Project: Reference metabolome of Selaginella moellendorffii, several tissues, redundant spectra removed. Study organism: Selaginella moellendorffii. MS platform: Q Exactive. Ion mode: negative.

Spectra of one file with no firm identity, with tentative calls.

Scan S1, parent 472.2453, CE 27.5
[58.0297, 420] <C2H4NO->
[121.0292, 1300] <C7H5O2->
[135.0451, 390] <C8H7O2->
[137.0609, 210]
[163.0399, 570] <C9H7O3->
[186.1607, 520] <C9H20N3O->
[228.1713, 730] <C11H22N3O2->
[308.1981, 6929] <C16H26N3O3->
[350.2080, 3149] <C18H28N3O4->
[472.2447, 10000] <precursor>
Result: [M-H]- of C25H35N3O6; best candidate, uncertain: Di-dihydrocaffeoyl spermidine, O=C(CCc1ccc(O)c(O)c1)NCCCCNCCCNC(=O)CCc1ccc(O)c(O)c1. Class: Phenols.
Ranked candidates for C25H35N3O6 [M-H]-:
- Di-dihydrocaffeoyl spermidine, O=C(CCc1ccc(O)c(O)c1)NCCCCNCCCNC(=O)CCc1ccc(O)c(O)c1 (0.59)
- NCCCNCCCCN(C(=O)CCc1ccc(O)c(O)c1)C(=O)CCc1ccc(O)c(O)c1 (0.12)
- NCCCN(CCCCNC(=O)CCc1ccc(O)c(O)c1)C(=O)CCc1ccc(O)c(O)c1 (0.12)
- NCCCCN(CCCNC(=O)CCc1ccc(O)c(O)c1)C(=O)CCc1ccc(O)c(O)c1 (0.09)
- none of these (0.08)

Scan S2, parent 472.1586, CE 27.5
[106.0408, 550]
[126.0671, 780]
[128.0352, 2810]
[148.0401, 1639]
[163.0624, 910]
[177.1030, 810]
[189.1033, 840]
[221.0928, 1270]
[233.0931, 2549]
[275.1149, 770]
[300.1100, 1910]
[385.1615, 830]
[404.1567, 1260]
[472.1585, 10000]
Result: Low-mass fragments fit 128.0352 C5H6NO3-, 126.0671 C5H8N3O-, 106.0408 C5H4N3-. Formula: undetermined. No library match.

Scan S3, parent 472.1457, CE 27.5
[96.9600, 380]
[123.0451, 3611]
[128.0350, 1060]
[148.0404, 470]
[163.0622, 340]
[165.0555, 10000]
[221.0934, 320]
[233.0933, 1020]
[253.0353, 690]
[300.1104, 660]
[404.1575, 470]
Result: Low-mass fragments fit 128.0350 C5H6NO3-, 123.0451 C7H7O2-. Formula: undetermined. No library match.
